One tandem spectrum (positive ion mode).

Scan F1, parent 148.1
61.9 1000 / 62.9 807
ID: Likely inorganic or metal-containing ion. A better scan would help confirm this. The spectrum may be mixed. RT 535 s.

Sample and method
Instrument: ABI Sciex 5600 TripleTOF
This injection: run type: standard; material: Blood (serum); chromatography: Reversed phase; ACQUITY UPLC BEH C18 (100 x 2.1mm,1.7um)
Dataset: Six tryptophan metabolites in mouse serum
